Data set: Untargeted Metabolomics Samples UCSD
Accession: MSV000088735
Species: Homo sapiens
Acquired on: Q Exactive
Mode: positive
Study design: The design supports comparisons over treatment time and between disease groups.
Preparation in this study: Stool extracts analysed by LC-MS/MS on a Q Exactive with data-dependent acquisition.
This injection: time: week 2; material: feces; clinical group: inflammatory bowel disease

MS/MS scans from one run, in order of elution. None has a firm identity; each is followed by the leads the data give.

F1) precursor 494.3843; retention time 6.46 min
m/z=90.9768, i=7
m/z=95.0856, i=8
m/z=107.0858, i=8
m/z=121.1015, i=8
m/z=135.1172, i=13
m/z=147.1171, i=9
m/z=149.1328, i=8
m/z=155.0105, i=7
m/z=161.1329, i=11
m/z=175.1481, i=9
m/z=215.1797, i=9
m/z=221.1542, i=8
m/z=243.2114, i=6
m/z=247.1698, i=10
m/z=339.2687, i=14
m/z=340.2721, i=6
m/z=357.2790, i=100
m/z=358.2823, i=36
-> C29H52NO5+; most likely C29H48O5 as [M+NH4]+. No structure assigned. Much of the strong signal is not assigned to this ion.

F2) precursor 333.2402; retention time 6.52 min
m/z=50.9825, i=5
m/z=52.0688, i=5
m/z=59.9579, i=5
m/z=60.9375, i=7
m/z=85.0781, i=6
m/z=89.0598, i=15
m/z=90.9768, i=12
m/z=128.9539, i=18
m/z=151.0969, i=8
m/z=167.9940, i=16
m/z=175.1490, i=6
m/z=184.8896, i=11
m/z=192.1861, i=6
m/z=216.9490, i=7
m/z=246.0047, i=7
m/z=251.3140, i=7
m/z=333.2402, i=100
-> The ion is C19H34NaO3+. This ion alone may not settle the call.

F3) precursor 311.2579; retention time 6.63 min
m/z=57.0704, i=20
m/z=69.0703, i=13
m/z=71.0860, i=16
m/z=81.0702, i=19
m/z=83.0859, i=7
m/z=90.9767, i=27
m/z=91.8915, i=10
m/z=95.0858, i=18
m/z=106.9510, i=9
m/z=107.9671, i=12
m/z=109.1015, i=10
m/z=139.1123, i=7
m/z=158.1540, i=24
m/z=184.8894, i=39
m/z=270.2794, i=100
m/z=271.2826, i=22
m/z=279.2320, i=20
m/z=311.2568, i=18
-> Ion formula probably C19H35O3+. Much of the strong signal is not assigned to this ion.
